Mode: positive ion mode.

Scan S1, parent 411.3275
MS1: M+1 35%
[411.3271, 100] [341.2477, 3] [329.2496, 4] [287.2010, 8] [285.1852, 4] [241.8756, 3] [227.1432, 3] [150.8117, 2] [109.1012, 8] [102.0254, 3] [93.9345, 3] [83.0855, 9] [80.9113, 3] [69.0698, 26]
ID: Candidate ion formulas, none certain: C28H43O2+ 0.56. Under C28H43O2+: assigned ions: 341.2477 C23H33O2+, 287.2010 C19H27O2+, 285.1852 C19H25O2+, 227.1432 C16H19O+, 109.1012 C8H13+, 83.0855 C6H11+, 69.0698 C5H9+. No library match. Observed at 3.5 min. CE 35.

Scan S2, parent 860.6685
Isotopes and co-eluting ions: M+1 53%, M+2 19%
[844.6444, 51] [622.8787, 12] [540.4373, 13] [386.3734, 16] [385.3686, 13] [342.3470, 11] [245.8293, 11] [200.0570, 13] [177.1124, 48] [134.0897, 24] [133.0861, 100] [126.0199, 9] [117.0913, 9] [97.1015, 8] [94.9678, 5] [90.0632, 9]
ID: Tentatively CCCCCCCCCCCCCCCCCCOCCOCCOCCOCCOCCOCCOCCOCCOCCOCCOCCOCCOCCO or a related isomer (C44H90O14, [M+NH4]+). Observed at 3.6 min. CE 35.
Annotated peaks: 385.3686 C24H49O3+; 177.1124 C8H17O4+; 117.0913 C6H13O2+; 97.1015 C7H13+
Candidates for C44H90O14 [M+NH4]+, with the chance of each: CCCCCCCCCCCCCCCCCCOCCOCCOCCOCCOCCOCCOCCOCCOCCOCCOCCOCCOCCO: 0.54; something else: 0.46

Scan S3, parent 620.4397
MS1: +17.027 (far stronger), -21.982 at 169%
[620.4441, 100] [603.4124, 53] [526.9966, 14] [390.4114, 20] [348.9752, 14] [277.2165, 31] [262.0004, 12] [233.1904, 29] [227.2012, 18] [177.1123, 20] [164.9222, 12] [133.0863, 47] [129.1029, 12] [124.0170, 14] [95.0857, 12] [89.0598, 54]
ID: Mass differences fit NH3 to 603.4124. Low-mass fragments fit 129.1029 C6H13N2O+, 95.0857 C7H11+, 89.0598 C4H9O2+. Often a marker: 89.0598 (polyethylene glycol unit); isomers are possible. No confident formula. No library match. Observed at 3.6 min. CE 35.

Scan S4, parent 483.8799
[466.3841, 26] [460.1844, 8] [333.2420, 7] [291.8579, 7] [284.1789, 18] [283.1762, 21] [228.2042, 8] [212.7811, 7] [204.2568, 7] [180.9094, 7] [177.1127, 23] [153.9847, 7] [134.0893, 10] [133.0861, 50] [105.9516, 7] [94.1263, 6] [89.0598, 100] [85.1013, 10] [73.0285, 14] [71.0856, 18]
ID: Low-mass fragments fit 89.0598 C4H9O2+, 85.1013 C6H13+, 73.0285 C3H5O2+, 71.0856 C5H11+. Often a marker: 89.0598 (polyethylene glycol unit); isomers are possible. No confident formula. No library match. The spectrum may be mixed. Observed at 3.6 min. CE 35.

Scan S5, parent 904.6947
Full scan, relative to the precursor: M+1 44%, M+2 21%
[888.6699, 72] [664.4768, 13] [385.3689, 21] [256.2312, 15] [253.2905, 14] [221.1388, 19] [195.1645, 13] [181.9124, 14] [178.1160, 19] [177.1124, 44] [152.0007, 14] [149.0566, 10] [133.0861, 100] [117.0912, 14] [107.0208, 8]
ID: Tentatively CCCCCCCCCCCCCCCCCCOCCOCCOCCOCCOCCOCCOCCOCCOCCOCCOCCOCCOCCOCCO or a related isomer (C46H94O15, [M+NH4]+). Observed at 3.6 min. CE 35.
Annotated peaks: 385.3689 C24H49O3+; 221.1388 C10H21O5+; 177.1124 C8H17O4+; 117.0912 C6H13O2+
Candidates for C46H94O15 [M+NH4]+, with the chance of each: CCCCCCCCCCCCCCCCCCOCCOCCOCCOCCOCCOCCOCCOCCOCCOCCOCCOCCOCCOCCO: 0.57; something else: 0.43

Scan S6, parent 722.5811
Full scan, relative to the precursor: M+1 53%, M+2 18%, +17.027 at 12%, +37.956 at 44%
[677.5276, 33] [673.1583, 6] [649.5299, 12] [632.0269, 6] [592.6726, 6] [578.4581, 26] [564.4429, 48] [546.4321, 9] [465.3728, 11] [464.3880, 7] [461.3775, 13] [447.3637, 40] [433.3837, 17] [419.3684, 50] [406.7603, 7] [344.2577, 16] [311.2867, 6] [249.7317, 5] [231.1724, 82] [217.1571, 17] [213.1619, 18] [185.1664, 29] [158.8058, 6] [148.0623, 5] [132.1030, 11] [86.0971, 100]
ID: Low-mass fragments fit 148.0623 C6H6N5+, 86.0971 C5H12N+. Often a marker: 86.0971 (leucine or isoleucine immonium); isomers are possible. No confident formula. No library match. Observed at 3.5 min. CE 35.

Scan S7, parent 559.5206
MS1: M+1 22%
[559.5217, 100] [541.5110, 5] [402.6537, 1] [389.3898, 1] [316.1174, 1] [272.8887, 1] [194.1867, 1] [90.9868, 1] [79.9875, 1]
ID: Ion formula probably C36H67N2O2+. A better scan would help confirm this. Observed at 3.6 min. CE 35.
Annotated peaks: 559.5217 precursor; 541.5110 C36H65N2O+; 389.3898 C26H49N2+

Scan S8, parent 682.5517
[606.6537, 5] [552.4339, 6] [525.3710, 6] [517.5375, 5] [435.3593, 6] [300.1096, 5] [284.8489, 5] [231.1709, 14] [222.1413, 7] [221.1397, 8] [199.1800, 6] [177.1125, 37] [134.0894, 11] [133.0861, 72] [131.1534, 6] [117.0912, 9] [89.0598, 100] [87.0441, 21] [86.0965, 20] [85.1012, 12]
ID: C37H72N5O6+; most likely C37H68N4O6 as [M+NH4]+. No structure assigned. A better scan would help confirm this. Observed at 3.6 min. CE 35.
Annotated peaks: 435.3593 C26H47N2O3+; 231.1709 C11H23N2O3+; 199.1800 C11H23N2O+; 117.0912 C6H13O2+; 87.0441 C4H7O2+; 86.0965 C5H12N+; 85.1012 C6H13+

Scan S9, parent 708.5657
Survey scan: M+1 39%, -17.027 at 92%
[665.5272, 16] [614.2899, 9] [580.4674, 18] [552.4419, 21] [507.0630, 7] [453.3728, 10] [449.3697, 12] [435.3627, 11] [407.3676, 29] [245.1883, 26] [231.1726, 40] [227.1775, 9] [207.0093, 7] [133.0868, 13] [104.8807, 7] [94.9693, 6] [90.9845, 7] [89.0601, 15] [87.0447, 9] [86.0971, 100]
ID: Ion formula probably C39H74N5O6+. This ion alone may not settle the call. Observed at 3.6 min. CE 35.
Annotated peaks: 580.4674 C33H62N3O5+; 552.4419 C36H58NO3+; 449.3697 C22H49N4O5+; 245.1883 C15H23N3+•; 231.1726 C14H21N3+•; 87.0447 C4H7O2+; 86.0971 C5H12N+

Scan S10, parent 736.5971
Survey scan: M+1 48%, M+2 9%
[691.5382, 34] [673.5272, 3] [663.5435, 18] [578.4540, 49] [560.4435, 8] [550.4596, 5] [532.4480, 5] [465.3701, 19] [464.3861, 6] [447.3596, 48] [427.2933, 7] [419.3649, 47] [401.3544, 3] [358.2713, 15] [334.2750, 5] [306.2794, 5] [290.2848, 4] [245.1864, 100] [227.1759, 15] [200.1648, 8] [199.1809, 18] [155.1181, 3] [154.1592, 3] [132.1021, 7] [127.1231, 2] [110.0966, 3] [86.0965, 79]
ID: Mass differences fit C2H7N to 691.5382. Low-mass fragments fit 132.1021 C6H14NO2+, 86.0965 C5H12N+. Often a marker: 86.0965 (leucine or isoleucine immonium); isomers are possible. No confident formula. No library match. Observed at 3.6 min. CE 35.

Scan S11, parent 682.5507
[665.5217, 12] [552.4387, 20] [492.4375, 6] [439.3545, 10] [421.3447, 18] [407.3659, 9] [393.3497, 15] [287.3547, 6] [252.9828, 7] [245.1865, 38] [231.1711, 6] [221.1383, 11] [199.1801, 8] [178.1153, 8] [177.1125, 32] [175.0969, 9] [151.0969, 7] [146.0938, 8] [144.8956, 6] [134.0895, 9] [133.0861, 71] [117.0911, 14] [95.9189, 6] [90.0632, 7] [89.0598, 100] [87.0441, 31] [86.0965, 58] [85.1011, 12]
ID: C37H72N5O6+; most likely C37H68N4O6 as [M+NH4]+. No structure assigned. The spectrum may be mixed. Observed at 3.5 min. CE 35.
Annotated peaks: 665.5217 C37H69N4O6+; 552.4387 C31H58N3O5+; 492.4375 C26H58N3O5+; 439.3545 C25H47N2O4+; 245.1865 C12H25N2O3+; 231.1711 C11H23N2O3+; 199.1801 C11H23N2O+; 175.0969 C8H15O4+; 151.0969 C6H15O4+; 117.0911 C6H13O2+; 87.0441 C4H7O2+; 86.0965 C5H12N+; 85.1011 C6H13+

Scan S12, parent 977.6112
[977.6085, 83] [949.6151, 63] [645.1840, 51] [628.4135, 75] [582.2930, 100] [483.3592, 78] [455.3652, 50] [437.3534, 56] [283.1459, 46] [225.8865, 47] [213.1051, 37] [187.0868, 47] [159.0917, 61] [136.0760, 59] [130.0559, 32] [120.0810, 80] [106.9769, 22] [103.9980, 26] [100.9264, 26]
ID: Mass differences fit CO to 949.6151. Low-mass fragments fit 159.0917 C10H11N2+, 136.0760 C8H10NO+, 120.0810 C8H10N+. Often a marker: 159.0917 (tryptophan immonium), 136.0760 (tyrosine immonium), 120.0810 (phenylalanine immonium); isomers are possible. No confident formula. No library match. Observed at 3.6 min. CE 35.

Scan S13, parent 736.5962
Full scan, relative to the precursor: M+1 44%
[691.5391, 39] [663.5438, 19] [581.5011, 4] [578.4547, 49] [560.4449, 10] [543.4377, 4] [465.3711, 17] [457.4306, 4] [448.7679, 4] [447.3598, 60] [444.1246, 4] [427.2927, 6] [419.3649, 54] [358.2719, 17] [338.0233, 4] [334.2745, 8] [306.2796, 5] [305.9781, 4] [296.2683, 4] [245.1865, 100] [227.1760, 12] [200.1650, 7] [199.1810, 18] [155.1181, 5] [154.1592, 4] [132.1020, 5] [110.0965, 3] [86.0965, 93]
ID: Mass differences fit C2H7N to 691.5391. Low-mass fragments fit 155.1181 C8H15N2O+, 132.1020 C6H14NO2+, 86.0965 C5H12N+. Often a marker: 86.0965 (leucine or isoleucine immonium); isomers are possible. No confident formula. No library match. Observed at 3.6 min. CE 35.

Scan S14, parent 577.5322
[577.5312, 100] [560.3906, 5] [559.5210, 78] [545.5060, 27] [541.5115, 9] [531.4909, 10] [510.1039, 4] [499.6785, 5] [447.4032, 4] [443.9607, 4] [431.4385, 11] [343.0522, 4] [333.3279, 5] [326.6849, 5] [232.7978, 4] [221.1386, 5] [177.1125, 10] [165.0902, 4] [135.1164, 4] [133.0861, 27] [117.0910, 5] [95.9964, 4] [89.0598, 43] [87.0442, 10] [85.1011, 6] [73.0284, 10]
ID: Ion formula probably C36H69N2O3+. This ion alone may not settle the call. The spectrum may be mixed. Observed at 3.6 min. CE 35.
Annotated peaks: 577.5312 precursor; 559.5210 C36H67N2O2+; 545.5060 C35H65N2O2+; 541.5115 C36H65N2O+; 531.4909 C34H63N2O2+; 333.3279 C22H41N2+; 165.0902 C10H13O2+; 135.1164 C10H15+; 117.0910 C6H13O2+; 87.0442 C4H7O2+; 85.1011 C6H13+; 73.0284 C3H5O2+

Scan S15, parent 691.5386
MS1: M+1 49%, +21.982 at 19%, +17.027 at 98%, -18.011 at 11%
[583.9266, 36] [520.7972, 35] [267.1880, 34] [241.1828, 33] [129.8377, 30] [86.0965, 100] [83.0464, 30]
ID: Ion formula probably C39H71N4O6+. A better scan would help confirm this. Observed at 3.6 min. CE 35.

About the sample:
Source: Homo sapiens
Acquired on: Obitrap ID-X Tribrid
Material: tibial bone
Time: 219 days post-mortem
Decomposition stage: Skeletonised
Method: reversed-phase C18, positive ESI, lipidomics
Clinical group: deceased body donor
Data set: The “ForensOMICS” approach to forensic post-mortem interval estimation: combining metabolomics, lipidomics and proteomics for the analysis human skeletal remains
